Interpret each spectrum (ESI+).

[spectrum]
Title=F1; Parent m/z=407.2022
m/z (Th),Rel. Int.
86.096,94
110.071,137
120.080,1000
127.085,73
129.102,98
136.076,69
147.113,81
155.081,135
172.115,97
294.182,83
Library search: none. No formula scored well. Low-mass fragments fit 155.081 C7H11N2O2+, 136.076 C8H10NO+, 110.071 C5H8N3+, 86.096 C5H12N+. Retention 3.6 min.

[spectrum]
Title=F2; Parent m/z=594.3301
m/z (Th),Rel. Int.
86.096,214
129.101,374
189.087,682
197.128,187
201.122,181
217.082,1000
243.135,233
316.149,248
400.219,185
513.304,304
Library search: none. No formula scored well. Low-mass fragments fit 86.096 C5H12N+. Possible markers: 86.096 (leucine or isoleucine immonium). Retention 3.6 min.

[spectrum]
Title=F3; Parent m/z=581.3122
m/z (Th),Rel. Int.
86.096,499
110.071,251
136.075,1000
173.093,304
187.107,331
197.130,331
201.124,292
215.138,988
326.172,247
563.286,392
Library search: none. No formula scored well. Low-mass fragments fit 136.075 C8H10NO+, 110.071 C5H8N3+, 86.096 C5H12N+. Possible markers: 136.075 (tyrosine immonium), 110.071 (histidine immonium), 86.096 (leucine or isoleucine immonium). Retention 3.2 min.

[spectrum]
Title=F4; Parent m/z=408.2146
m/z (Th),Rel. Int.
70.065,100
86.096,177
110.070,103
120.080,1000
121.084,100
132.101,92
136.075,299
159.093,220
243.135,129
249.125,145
Likely formula C20H29N3O6 ([M+H]+, ion C20H30N3O6+). Confidence 0.72. Retention 3.5 min.
Peak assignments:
70.065: C4H8N+
86.096: C5H12N+
110.070: C5H8N3+
132.101: C6H14NO2+
136.075: C8H10NO+
243.135: C14H17N3O+•

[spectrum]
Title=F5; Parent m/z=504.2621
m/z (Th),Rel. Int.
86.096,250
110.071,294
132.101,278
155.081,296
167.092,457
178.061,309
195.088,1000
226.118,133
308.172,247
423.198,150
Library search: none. No formula scored well. Low-mass fragments fit 167.092 C7H11N4O+, 155.081 C7H11N2O2+, 110.071 C5H8N3+, 86.096 C5H12N+. Possible markers: 110.071 (histidine immonium), 86.096 (leucine or isoleucine immonium). Retention 3.5 min.

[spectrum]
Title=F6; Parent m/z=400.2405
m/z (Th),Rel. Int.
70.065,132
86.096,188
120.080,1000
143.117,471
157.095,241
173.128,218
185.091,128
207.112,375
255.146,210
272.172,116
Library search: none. No formula scored well. Low-mass fragments fit 86.096 C5H12N+, 70.065 C4H8N+. Possible markers: 86.096 (leucine or isoleucine immonium). Retention 3.5 min.

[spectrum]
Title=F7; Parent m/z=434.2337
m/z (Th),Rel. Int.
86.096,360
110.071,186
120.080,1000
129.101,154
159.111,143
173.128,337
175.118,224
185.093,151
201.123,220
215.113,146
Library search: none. No formula scored well. Low-mass fragments fit 110.071 C5H8N3+, 86.096 C5H12N+. Possible markers: 110.071 (histidine immonium), 86.096 (leucine or isoleucine immonium). Retention 3.4 min.

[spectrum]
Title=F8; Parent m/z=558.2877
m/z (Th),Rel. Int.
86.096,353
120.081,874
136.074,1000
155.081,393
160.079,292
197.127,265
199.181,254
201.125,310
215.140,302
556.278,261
Tentative composition C26H41N5NaO7+. This spectrum alone may not be enough to confirm it. Confidence 0.64. Retention 3.3 min.
Peak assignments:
86.096: C5H12N+
136.074: C8H10NO+
155.081: C7H11N2O2+
197.127: C10H17N2O2+
215.140: C13H20NaO+

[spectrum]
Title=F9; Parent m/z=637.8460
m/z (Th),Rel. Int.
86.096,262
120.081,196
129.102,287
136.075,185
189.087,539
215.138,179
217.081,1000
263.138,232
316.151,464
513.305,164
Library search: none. No formula scored well. Low-mass fragments fit 86.096 C5H12N+. Possible markers: 86.096 (leucine or isoleucine immonium). Retention 3.4 min.

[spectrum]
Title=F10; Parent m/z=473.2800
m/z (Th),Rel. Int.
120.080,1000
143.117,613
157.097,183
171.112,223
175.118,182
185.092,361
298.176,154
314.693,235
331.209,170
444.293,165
Likely formula C22H40N4O5S ([M+H]+, ion C22H41N4O5S+). This scan alone may not settle the call. Confidence 0.80. Retention 3.6 min.
Peak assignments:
143.117: C7H15N2O+
157.097: C7H13N2O2+
171.112: C8H15N2O2+
175.118: C6H15N4O2+
185.092: C8H13N2O3+

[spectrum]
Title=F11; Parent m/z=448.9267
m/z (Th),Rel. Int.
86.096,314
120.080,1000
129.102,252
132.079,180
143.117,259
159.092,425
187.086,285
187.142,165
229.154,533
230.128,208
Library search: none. No formula scored well. Low-mass fragments fit 86.096 C5H12N+. Possible markers: 86.096 (leucine or isoleucine immonium). Retention 3.3 min.

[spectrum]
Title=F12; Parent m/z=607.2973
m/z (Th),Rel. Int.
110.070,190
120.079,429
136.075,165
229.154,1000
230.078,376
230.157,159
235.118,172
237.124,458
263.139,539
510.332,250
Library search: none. No formula scored well. Low-mass fragments fit 136.075 C8H10NO+, 110.070 C5H8N3+. Possible markers: 136.075 (tyrosine immonium), 110.070 (histidine immonium). Retention 3.5 min.

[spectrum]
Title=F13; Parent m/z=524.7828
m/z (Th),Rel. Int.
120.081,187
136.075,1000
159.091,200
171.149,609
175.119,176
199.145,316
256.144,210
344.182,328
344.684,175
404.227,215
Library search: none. No formula scored well. Low-mass fragments fit 171.149 C9H19N2O+, 159.091 C10H11N2+, 136.075 C8H10NO+. Possible markers: 159.091 (tryptophan immonium), 136.075 (tyrosine immonium). Retention 3.4 min.

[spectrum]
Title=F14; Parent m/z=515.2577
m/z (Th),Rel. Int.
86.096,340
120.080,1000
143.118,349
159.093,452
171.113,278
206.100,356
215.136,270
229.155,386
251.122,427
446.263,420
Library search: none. No formula scored well. Low-mass fragments fit 143.118 C7H15N2O+, 86.096 C5H12N+. Possible markers: 86.096 (leucine or isoleucine immonium). Retention 3.4 min.

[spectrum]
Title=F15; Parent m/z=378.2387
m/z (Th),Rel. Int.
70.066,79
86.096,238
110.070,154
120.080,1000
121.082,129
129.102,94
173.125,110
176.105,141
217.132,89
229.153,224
Tentatively Phe-Leu-Val, CC(C)CC(NC(=O)C(N)Cc1ccccc1)C(=O)NC(C(=O)O)C(C)C or a related isomer (C20H31N3O4, [M+H]+). Confidence 0.52. Retention 3.4 min.
Peak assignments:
86.096: C5H12N+
110.070: C5H8N3+

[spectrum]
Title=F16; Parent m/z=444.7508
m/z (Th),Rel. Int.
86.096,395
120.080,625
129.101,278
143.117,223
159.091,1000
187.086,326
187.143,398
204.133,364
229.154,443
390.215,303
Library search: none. No formula scored well. Low-mass fragments fit 159.091 C10H11N2+, 143.117 C7H15N2O+, 86.096 C5H12N+. Possible markers: 159.091 (tryptophan immonium), 86.096 (leucine or isoleucine immonium). Retention 3.3 min.

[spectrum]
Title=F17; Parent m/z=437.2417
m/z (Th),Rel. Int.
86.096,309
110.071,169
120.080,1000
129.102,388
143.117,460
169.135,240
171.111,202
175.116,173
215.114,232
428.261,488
Tentative composition C21H33N4O6+. This scan alone may not settle the call. Confidence 0.59. Retention 3.4 min.
Peak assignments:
86.096: C5H12N+
110.071: C5H8N3+
143.117: C7H15N2O+
215.114: C8H15N4O3+

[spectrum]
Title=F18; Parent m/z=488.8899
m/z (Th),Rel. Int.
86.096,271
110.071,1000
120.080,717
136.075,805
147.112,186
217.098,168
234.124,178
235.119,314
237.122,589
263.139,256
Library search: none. No formula scored well. Low-mass fragments fit 147.112 C6H15N2O2+, 136.075 C8H10NO+, 110.071 C5H8N3+, 86.096 C5H12N+. Possible markers: 136.075 (tyrosine immonium), 110.071 (histidine immonium), 86.096 (leucine or isoleucine immonium). Retention 3.5 min.

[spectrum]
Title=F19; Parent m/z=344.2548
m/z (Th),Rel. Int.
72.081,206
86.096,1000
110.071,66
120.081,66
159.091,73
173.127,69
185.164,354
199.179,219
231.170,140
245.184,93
Tentatively Val-Leu-Ile, CCC(C)C(NC(=O)C(CC(C)C)NC(=O)C(N)C(C)C)C(=O)O or a related isomer (C17H33N3O4, [M+H]+). Confidence 0.51. Retention 3.3 min.
Ranked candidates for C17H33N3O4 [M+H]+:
Val-Ile-Ile, CCC(C)C(NC(=O)C(NC(=O)C(N)C(C)C)C(C)CC)C(=O)O 0.06
Val-Ile-Leu, CCC(C)C(NC(=O)C(N)C(C)C)C(=O)NC(CC(C)C)C(=O)O 0.04
Val-Leu-Ile, CCC(C)C(NC(=O)C(CC(C)C)NC(=O)C(N)C(C)C)C(=O)O 0.03
not listed 0.87
Peak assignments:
72.081: C4H10N+
86.096: C5H12N+
110.071: C5H8N3+
159.091: C10H11N2+ (C7H23NO4 lost)
185.164: C10H21N2O+ (C7H13NO3 lost)
199.179: C11H23N2O+ (C6H11NO3 lost)
231.170: C11H23N2O3+ (C6H11NO lost)

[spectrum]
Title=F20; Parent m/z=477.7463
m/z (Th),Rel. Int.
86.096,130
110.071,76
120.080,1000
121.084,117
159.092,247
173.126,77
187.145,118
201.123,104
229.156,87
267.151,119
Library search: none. No formula scored well. Low-mass fragments fit 159.092 C10H11N2+, 110.071 C5H8N3+, 86.096 C5H12N+. Possible markers: 159.092 (tryptophan immonium). Retention 3.6 min.

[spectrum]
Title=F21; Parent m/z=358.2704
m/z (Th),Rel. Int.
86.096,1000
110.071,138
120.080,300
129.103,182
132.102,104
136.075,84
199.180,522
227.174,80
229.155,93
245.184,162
Tentatively Leu-Leu-Ile, CCC(C)C(NC(=O)C(CC(C)C)NC(=O)C(N)CC(C)C)C(=O)O or a related isomer (C18H35N3O4, [M+H]+). Confidence 0.51. Retention 3.6 min.
Ranked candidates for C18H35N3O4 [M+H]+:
Leu-leu-leu, CC(C)CC(N)C(=O)NC(CC(C)C)C(=O)NC(CC(C)C)C(=O)O 0.13
Leu-Leu-Ile, CCC(C)C(NC(=O)C(CC(C)C)NC(=O)C(N)CC(C)C)C(=O)O 0.04
Ile-Ile-Ile, CCC(C)C(N)C(=O)NC(C(=O)NC(C(=O)O)C(C)CC)C(C)CC 0.03
not listed 0.80
Peak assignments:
86.096: C5H12N+
110.071: C5H8N3+
136.075: C8H10NO+
199.180: C11H23N2O+ (C7H13NO3 lost)
227.174: C12H23N2O2+ (C6H13NO2 lost)
229.155: C11H21N2O3+ (C7H15NO lost)
245.184: C12H25N2O3+ (C6H11NO lost)

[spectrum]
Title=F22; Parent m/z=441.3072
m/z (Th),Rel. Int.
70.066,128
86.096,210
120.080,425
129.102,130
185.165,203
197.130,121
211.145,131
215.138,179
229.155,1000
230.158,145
Likely formula C22H40N4O5 ([M+H]+, ion C22H41N4O5+). Retention 3.4 min.

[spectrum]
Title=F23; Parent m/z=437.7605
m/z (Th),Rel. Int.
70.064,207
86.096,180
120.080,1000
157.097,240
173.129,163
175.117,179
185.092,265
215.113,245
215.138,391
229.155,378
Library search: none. No formula scored well. Low-mass fragments fit 157.097 C7H13N2O2+, 86.096 C5H12N+, 70.064 C4H8N+. Possible markers: 86.096 (leucine or isoleucine immonium), 70.064 (proline immonium). Retention 3.4 min.

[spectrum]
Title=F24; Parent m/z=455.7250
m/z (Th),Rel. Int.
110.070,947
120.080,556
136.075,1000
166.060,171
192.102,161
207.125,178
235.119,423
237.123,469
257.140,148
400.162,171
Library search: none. No formula scored well. Low-mass fragments fit 110.070 C5H8N3+. Possible markers: 110.070 (histidine immonium). Retention 3.5 min.

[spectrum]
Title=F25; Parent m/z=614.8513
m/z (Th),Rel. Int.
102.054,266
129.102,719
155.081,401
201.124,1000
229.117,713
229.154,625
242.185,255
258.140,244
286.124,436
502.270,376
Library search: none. No formula scored well. Low-mass fragments fit 102.054 C4H8NO2+. Retention 3.6 min.

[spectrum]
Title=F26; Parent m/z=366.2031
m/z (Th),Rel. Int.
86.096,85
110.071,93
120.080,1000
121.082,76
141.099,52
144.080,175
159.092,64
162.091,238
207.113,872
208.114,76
Likely formula C18H27N3O5 ([M+H]+, ion C18H28N3O5+). Confidence 0.99. Retention 3.3 min.
Ranked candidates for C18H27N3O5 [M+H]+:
Ser-Phe-Leu, CC(C)CC(NC(=O)C(Cc1ccccc1)NC(=O)C(N)CO)C(=O)O 0.23
Ser-Phe-Ile, CCC(C)C(NC(=O)C(Cc1ccccc1)NC(=O)C(N)CO)C(=O)O 0.15
not listed 0.62
Peak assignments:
86.096: C5H12N+
110.071: C5H8N3+
144.080: C10H10N+
159.092: C10H11N2+
162.091: C10H12NO+
207.113: C11H15N2O2+ (C7H13NO3 lost)

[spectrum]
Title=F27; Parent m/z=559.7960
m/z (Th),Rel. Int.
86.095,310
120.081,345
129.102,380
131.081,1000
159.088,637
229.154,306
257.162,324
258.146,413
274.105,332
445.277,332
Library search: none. No formula scored well. Low-mass fragments fit 131.081 C5H11N2O2+. Retention 3.4 min.

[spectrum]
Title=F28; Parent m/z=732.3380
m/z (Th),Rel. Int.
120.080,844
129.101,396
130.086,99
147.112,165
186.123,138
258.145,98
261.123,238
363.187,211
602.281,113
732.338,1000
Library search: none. No formula scored well. Low-mass fragments fit 147.112 C6H15N2O2+, 130.086 C6H12NO2+. Retention 3.3 min.

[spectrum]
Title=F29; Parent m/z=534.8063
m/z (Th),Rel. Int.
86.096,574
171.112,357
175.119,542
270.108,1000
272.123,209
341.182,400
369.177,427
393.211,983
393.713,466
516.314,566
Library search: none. No formula scored well. Low-mass fragments fit 171.112 C8H15N2O2+, 86.096 C5H12N+. Possible markers: 86.096 (leucine or isoleucine immonium). Retention 3.5 min.

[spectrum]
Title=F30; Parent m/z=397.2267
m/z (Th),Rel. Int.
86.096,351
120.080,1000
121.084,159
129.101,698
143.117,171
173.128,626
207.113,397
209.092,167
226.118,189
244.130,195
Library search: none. No formula scored well. Low-mass fragments fit 173.128 C8H17N2O2+, 86.096 C5H12N+. Possible markers: 86.096 (leucine or isoleucine immonium). Retention 3.4 min.

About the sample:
Organism or sample type: Mus musculus
MS platform: impact
Preparation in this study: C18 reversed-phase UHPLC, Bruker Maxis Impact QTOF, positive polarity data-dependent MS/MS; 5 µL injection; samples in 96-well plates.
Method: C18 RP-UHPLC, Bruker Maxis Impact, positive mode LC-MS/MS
Tags: GNPS, Metabolomics, mus musculus
